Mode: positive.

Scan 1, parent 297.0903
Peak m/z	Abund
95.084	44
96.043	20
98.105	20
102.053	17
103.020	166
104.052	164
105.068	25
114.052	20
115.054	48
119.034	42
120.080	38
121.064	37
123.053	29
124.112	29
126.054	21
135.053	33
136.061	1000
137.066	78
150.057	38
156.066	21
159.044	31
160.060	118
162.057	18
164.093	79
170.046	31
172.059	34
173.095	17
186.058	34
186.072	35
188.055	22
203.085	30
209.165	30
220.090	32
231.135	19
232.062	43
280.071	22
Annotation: Candidate ion formulas, none certain: C13H17N2O4S+, score 0.11. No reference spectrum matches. RT = 1.6 min

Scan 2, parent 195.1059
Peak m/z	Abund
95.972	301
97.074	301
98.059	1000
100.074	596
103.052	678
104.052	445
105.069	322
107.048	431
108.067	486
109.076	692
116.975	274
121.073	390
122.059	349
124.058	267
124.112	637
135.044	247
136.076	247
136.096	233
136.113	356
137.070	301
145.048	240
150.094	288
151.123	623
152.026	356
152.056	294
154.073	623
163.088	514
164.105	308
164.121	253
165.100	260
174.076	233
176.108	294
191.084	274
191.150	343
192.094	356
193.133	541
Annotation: Possibly a dimer of the ion at 98.059. Fragments with one fitting formula: 136.113 C9H14N+. Formula: undetermined. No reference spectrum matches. RT = 1.6 min

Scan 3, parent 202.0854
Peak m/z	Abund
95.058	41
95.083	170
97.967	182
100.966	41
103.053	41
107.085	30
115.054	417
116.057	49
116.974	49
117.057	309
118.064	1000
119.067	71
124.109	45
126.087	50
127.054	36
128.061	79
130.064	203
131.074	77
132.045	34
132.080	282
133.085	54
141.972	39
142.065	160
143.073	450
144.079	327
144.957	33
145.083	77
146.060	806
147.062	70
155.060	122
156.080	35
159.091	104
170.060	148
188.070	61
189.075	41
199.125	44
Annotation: Ion formula probably C7H13ClN5+. Some main peaks are unassigned, so the spectrum may be mixed. RT = 1.7 min

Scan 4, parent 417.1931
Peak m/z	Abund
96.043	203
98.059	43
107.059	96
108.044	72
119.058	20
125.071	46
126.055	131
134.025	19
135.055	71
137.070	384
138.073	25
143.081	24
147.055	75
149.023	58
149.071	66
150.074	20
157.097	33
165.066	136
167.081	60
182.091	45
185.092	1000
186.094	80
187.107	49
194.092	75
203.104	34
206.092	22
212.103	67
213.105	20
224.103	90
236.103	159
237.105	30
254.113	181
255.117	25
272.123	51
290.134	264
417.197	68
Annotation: Candidate ion formulas, none certain: C21H29N4O3S+, score 0.13. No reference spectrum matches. RT = 2.2 min

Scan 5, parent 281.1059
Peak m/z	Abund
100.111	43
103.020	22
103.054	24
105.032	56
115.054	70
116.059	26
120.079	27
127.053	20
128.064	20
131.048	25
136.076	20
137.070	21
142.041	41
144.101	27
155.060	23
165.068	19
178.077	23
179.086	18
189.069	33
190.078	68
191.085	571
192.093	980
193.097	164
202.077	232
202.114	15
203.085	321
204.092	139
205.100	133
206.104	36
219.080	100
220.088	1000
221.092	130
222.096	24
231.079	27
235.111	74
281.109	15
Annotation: Candidate ion formulas, none certain: C12H17N4O2S+, score 0.10. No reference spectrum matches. RT = 2.3 min

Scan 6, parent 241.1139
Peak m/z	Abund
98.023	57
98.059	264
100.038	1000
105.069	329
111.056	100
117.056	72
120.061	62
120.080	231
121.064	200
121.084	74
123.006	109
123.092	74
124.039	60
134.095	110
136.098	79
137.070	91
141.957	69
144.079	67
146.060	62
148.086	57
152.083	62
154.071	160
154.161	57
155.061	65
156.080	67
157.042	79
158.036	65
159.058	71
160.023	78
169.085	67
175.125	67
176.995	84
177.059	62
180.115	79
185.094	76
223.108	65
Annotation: Fragments with one fitting formula: 123.092 C7H11N2+, 111.056 C5H7N2O+. Formula: undetermined. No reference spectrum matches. RT = 2.4 min

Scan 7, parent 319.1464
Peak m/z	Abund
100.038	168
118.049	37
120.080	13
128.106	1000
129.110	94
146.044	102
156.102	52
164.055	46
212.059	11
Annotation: Candidate ion formulas, none certain: C13H23N2O7+, score 0.16. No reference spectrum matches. RT = 3.9 min

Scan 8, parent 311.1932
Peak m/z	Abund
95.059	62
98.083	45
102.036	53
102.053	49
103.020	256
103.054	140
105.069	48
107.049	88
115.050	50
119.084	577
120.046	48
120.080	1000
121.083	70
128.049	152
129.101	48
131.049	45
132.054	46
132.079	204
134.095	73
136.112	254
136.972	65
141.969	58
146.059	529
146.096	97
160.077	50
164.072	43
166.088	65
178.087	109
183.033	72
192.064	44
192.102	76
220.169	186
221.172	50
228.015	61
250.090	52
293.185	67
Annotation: Candidate ion formulas, none certain: C16H27N2O4+, score 0.75. The first would be C16H26N2O4 as [M+H]+. Assuming C16H27N2O4+: fragments: 293.185 C16H25N2O3+, 220.169 C14H22NO+, 192.102 C11H14NO2+, 178.087 C10H12NO2+, 146.096 C10H12N+, 146.059 C9H8NO+, 136.112 C9H14N+, 134.095 C9H12N+, 132.079 C9H10N+, 131.049 C9H7O+, 129.101 C6H13N2O+, 128.049 C9H6N+, 120.080 C8H10N+, 119.084 C9H11+, 115.050 C4H7N2O2+, 107.049 C7H7O+, 105.069 C8H9+, 103.054 C8H7+, 102.053 C4H8NO2+, 95.059 C5H7N2+. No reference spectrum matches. RT = 4.1 min

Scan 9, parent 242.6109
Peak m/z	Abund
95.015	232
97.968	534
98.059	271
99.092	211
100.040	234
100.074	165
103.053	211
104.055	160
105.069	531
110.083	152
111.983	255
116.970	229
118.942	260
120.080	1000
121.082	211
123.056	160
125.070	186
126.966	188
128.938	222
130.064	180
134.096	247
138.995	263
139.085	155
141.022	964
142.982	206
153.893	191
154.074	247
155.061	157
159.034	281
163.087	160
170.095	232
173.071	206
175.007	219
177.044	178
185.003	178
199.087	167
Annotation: Formula: undetermined. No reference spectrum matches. RT = 4.2 min

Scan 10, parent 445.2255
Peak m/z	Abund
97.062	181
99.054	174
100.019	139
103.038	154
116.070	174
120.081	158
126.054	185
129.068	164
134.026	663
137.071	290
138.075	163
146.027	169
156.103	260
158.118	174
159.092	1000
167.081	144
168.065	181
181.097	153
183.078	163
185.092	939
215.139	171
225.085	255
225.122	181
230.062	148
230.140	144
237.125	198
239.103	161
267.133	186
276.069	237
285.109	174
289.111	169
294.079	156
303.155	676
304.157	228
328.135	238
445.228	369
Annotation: Fragments with one fitting formula: 158.118 C8H16NO2+, 116.070 C5H10NO2+, 103.038 C4H7O3+. Formula: undetermined. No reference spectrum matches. RT = 4.4 min

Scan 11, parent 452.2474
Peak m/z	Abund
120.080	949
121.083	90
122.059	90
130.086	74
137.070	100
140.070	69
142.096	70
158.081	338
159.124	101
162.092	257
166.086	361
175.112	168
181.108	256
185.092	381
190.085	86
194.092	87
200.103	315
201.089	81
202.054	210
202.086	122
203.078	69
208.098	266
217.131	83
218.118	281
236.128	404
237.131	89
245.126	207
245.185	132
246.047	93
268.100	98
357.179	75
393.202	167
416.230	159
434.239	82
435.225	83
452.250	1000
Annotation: Losses from the precursor: 2 H2O to 416.230. Formula: undetermined. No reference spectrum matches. RT = 4.5 min

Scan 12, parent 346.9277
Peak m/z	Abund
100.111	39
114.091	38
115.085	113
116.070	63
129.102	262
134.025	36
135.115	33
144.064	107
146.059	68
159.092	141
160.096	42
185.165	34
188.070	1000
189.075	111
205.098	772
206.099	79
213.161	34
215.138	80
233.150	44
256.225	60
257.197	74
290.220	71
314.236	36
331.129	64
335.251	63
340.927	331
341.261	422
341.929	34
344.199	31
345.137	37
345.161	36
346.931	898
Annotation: Fragments with one fitting formula: 116.070 C5H10NO2+, 115.085 C5H11N2O+. Formula: undetermined. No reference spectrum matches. RT = 4.7 min

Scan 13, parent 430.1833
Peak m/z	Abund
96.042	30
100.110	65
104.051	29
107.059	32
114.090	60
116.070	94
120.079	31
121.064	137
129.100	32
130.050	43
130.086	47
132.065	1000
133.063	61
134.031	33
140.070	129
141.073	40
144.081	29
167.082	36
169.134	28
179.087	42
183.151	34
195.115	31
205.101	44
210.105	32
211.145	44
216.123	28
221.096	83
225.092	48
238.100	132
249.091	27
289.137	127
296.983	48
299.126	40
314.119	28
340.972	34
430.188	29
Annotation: Fragments with one fitting formula: 116.070 C5H10NO2+, 100.110 C6H14N+. Formula: undetermined. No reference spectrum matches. RT = 4.7 min

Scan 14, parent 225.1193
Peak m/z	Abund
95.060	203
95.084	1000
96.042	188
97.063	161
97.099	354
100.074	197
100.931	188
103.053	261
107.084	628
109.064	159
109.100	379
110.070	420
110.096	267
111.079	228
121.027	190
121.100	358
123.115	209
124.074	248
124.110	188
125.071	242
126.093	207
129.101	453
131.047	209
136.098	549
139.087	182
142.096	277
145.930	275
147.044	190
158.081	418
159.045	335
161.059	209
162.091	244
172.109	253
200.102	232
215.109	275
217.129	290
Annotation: Fragments with one fitting formula: 110.096 C7H12N+, 97.099 C7H13+. Formula: undetermined. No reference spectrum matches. RT = 5.0 min

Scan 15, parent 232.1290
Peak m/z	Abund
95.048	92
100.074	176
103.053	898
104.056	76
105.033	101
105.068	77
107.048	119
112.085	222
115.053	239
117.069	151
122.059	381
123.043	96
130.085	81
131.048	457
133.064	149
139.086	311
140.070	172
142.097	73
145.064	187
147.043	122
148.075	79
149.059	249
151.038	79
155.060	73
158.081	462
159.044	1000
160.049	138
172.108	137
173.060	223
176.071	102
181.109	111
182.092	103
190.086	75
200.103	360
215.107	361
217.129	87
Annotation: Likely formula C14H17NO2 ([M+H]+, ion C14H18NO2+). RT = 5.0 min.
Peaks: 95.048 C6H7O+ loss of C8H11NO; 100.074 C5H10NO+ loss of C9H8O; 103.053 C8H7+ loss of C6H11NO2; 105.033 C7H5O+ loss of C7H13NO; 105.068 C8H9+ loss of C6H9NO2; 107.048 C7H7O+ loss of C7H11NO; 115.053 C9H7+ loss of C5H11NO2; 117.069 C9H9+ loss of C5H9NO2; 122.059 C7H8NO+ loss of C7H10O; 123.043 C7H7O2+ loss of C7H11N; 130.085 C6H12NO2+ loss of C8H6; 131.048 C9H7O+ loss of C5H11NO; 133.064 C9H9O+ loss of C5H9NO; 140.070 C7H10NO2+ loss of C7H8; 145.064 C10H9O+ loss of C4H9NO; 147.043 C9H7O2+ loss of C5H11N; 148.075 C9H10NO+ loss of C5H8O; 149.059 C9H9O2+ loss of C5H9N; 159.044 C10H7O2+ loss of C4H11N; 173.060 C11H9O2+ loss of C3H9N; 176.071 C10H10NO2+ loss of C4H8; 190.086 C11H12NO2+ loss of C3H6; 215.107 C14H15O2+ loss of NH3

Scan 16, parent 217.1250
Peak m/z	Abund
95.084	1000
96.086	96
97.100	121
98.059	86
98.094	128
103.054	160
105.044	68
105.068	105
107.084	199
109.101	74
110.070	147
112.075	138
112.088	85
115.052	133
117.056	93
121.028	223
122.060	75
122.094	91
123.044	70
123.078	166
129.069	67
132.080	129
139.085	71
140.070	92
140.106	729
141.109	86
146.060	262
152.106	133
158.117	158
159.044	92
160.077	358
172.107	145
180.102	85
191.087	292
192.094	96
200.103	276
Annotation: Fragments with one fitting formula: 97.100 C7H13+. Formula: undetermined. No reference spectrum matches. RT = 5.1 min

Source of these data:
Organism or sample type: Photorhabdus or Xenorhabdus
Acquired on: impact
Preparation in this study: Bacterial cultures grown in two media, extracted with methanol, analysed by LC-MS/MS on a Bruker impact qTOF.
Extract: methanol
Method: Bruker impact qTOF LC-MS/MS
Material: bacterial culture extract
Data set: PhotoXeno Thai screen
